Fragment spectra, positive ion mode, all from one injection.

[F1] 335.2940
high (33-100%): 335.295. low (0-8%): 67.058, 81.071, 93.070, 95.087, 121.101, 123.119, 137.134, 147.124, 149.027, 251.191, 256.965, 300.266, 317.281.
Ion formula probably C22H39O2+. A better scan would help confirm this. It comes off at 2.1 min.

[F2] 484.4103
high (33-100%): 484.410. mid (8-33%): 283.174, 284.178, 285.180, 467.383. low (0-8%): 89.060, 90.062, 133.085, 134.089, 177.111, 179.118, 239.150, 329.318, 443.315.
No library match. Formula: undetermined. Neutral losses: NH3 to 467.383. By mass alone: 89.060 C4H9O2+. It comes off at 2.1 min.

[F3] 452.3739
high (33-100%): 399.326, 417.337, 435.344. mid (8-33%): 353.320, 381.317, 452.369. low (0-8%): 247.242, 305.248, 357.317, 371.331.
C27H50NO4+; most likely C27H46O4 as [M+NH4]+. No structure assigned. It comes off at 2.2 min.
Fragment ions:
  m/z 247.242 C18H31+
  m/z 305.248 C20H33O2+
  m/z 353.320 C26H41+ (loss of CH9NO4)
  m/z 371.331 C26H43O+ (loss of CH7NO3)
  m/z 381.317 C27H41O+ (loss of H9NO3)
  m/z 399.326 C27H43O2+ (loss of 2 H2O + NH3)
  m/z 417.337 C27H45O3+ (loss of H2O + NH3)
  m/z 435.344 C27H47O4+ (loss of NH3)
  m/z 452.369 C27H50NO4+ (precursor)
Structure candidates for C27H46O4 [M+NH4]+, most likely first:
  0.20 CC(C)CCCC(C)C1CCC2C(CC(=O)O)C(C3(C)CCC(O)CC3=O)CCC12C
  0.15 CC(C)CCCC(C)C1CCC2C3OC(=O)CC4C(O)C(O)CCC4(C)C3CCC12C
  0.08 CC(C)CCCC(C)C1CCC2C3CC(=O)OC(C)(CCCCC(=O)O)C3CCC12C
  0.04 CC(C)CCCC(C)C1CCC2C3CC(=O)C4(O)CC(O)C(O)CC4(C)C3CCC12C
  0.53 something else

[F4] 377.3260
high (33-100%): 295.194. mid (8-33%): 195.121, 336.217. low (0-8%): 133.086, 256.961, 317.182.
Ion formula probably C21H45O5+. A better scan would help confirm this. It comes off at 2.2 min.

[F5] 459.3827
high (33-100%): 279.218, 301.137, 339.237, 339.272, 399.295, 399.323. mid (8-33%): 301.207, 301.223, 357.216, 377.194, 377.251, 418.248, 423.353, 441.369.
Ion formula probably C30H51O3+. It comes off at 2.2 min.

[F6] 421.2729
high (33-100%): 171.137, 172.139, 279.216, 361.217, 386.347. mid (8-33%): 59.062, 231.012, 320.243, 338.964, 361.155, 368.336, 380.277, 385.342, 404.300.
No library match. Formula: undetermined. It comes off at 2.3 min.

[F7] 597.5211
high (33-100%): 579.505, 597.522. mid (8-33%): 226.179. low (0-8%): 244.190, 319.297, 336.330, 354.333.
Ion formula probably C35H69N2O5+. It comes off at 2.4 min.
Fragment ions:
  m/z 226.179 C13H24NO2+
  m/z 244.190 C13H26NO3+
  m/z 319.297 C22H39O+
  m/z 579.505 C35H67N2O4+ (loss of H2O)
  m/z 597.522 C35H69N2O5+ (precursor)

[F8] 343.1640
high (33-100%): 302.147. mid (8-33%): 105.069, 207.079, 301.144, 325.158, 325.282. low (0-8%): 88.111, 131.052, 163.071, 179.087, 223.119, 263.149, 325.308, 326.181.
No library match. Formula: undetermined. By mass alone: 105.069 C8H9+, 88.111 C5H14N+. It comes off at 2.4 min.

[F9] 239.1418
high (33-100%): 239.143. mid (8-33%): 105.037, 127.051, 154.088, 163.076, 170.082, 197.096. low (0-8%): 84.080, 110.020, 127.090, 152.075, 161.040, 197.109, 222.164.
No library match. Formula: undetermined. Neutral losses: C3H6 to 197.096. It comes off at 2.4 min.

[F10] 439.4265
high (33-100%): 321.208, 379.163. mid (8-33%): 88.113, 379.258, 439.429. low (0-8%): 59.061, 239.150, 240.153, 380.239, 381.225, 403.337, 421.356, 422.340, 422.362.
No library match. Formula: undetermined. By mass alone: 88.113 C5H14N+, 59.061 C2H7N2+. It comes off at 2.4 min.

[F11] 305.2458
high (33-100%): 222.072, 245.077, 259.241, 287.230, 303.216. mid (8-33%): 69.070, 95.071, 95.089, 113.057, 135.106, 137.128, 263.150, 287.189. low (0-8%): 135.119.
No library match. Formula: undetermined. Neutral losses: CH2O2 to 259.241. By mass alone: 69.070 C5H9+. It comes off at 2.5 min.

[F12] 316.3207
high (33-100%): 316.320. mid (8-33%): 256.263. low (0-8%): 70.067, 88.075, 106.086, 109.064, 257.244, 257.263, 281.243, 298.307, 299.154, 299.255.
Ion formula probably C19H42NO2+. A better scan would help confirm this. It comes off at 2.5 min.
Fragment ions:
  m/z 88.075 C4H10NO+
  m/z 106.086 C4H12NO2+
  m/z 256.263 C16H34NO+ (loss of C3H8O)
  m/z 316.320 C19H42NO2+ (precursor)
Structure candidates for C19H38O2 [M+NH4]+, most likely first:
  0.15 FA 19:0, CCCCCCCCCCCCCCCCCCC(=O)O
  0.05 Methyl stearate, CCCCCCCCCCCCCCCCCC(=O)OC
  0.80 something else

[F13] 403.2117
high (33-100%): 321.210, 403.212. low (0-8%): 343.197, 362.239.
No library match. Tentative formulas, best first: C24H27N4O2+ 0.09. It comes off at 2.5 min.

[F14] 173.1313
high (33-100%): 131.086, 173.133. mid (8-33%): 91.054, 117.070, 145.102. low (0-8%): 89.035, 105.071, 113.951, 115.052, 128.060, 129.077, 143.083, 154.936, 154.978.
Ion formula probably C13H17+. A better scan would help confirm this. It comes off at 3.0 min.
Fragment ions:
  m/z 91.054 C7H7+ (loss of C6H10)
  m/z 117.070 C9H9+ (loss of C4H8)
  m/z 131.086 C10H11+ (loss of C3H6)
  m/z 173.133 C13H17+ (precursor)

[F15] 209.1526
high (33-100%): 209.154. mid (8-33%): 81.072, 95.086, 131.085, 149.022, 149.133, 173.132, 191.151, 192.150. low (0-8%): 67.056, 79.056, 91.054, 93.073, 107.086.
Ion formula C13H21O2+; adduct and structure open. A better scan would help confirm this. It comes off at 3.0 min.

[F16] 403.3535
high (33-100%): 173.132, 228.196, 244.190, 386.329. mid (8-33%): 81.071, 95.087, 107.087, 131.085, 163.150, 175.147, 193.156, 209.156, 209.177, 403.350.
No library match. Tentative formulas, best first: C22H47N2O4+ 0.29. By mass alone: 173.132 C13H17+, 131.085 C10H11+, 81.071 C6H9+. It comes off at 3.0 min.

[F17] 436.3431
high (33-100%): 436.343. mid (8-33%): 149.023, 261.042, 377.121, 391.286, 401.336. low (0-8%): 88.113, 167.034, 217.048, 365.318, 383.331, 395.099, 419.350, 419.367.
Ion formula C26H46NO4+; adduct and structure open. A better scan would help confirm this. It comes off at 3.1 min.

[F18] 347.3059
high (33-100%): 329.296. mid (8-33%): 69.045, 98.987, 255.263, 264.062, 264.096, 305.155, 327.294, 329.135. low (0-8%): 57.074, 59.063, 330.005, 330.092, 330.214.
Ion formula C20H41O4+; adduct and structure open. What was isolated is the M+2 isotope of that ion. It comes off at 3.2 min.

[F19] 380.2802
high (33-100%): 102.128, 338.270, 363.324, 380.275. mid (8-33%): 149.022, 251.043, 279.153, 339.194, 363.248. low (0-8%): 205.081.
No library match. Formula: undetermined. Neutral losses: C2H2O to 338.270. By mass alone: 102.128 C6H16N+. It comes off at 3.2 min.

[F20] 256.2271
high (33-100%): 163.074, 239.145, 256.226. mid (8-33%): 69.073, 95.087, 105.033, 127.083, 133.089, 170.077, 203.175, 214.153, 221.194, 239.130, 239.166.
Ion formula probably C15H30NO2+. It comes off at 3.2 min.

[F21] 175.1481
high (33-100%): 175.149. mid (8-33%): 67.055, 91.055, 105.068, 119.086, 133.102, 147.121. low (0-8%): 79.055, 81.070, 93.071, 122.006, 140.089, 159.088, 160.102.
Ion formula C13H19+; adduct and structure open. This ion alone may not settle the call. It comes off at 3.3 min.

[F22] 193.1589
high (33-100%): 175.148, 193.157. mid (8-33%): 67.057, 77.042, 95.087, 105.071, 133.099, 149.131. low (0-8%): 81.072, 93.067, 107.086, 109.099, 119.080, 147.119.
Ion formula C13H21O+; adduct and structure open. Possibly formed in the source. It comes off at 3.3 min.

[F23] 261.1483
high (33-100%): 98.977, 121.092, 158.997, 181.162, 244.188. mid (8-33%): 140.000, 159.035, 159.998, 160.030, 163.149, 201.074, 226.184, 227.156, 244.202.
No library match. Formula: undetermined. By mass alone: 163.149 C12H19+. It comes off at 3.3 min.

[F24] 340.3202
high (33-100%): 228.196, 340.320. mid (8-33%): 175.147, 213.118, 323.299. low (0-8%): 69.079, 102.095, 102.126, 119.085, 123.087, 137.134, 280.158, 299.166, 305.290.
Ion formula probably C21H42NO2+. It comes off at 3.3 min.

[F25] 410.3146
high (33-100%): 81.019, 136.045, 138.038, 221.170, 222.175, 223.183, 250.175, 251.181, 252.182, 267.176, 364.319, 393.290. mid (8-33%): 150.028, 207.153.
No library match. Formula: undetermined. Neutral losses: NH3 to 393.290. It comes off at 3.3 min.

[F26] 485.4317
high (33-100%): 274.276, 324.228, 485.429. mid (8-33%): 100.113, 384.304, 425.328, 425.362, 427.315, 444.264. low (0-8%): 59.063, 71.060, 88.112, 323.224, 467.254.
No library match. Formula: undetermined. By mass alone: 88.112 C5H14N+, 71.060 C3H7N2+. It comes off at 3.3 min.

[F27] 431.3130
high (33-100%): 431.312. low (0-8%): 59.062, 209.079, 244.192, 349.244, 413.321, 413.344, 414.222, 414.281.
Ion formula probably C25H44NaO4+. This ion alone may not settle the call. It comes off at 3.5 min.

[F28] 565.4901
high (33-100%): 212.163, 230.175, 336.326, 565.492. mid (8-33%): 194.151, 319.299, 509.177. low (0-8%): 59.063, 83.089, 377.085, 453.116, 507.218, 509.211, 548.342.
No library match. Tentative formulas, best first: C34H65N2O4+ 0.09. It comes off at 3.5 min.

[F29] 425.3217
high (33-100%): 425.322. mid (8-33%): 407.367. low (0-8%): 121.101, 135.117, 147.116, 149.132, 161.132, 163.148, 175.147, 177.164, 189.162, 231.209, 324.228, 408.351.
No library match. Formula: undetermined. By mass alone: 163.148 C12H19+, 161.132 C12H17+, 149.132 C11H17+, 147.116 C11H15+, 135.117 C10H15+, 121.101 C9H13+. It comes off at 3.5 min.

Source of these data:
Organism: Homo sapiens
Study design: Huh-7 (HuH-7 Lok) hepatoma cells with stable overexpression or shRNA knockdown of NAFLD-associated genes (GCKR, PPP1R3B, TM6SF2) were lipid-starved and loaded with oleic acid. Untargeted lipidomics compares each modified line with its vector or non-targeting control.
Genotype: GCKR P446L overexpression
Material: cultured hepatoma cells
Time: 24 h
Strain: HuH-7 Lok
Treatment: oleic acid 200 uM
Method: positive mode QTOF lipidomics
Medium: delipidated serum DMEM
Study: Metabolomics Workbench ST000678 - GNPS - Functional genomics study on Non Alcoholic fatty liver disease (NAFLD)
Tags: Metabolomics Workbench, ST000678, MS analysis
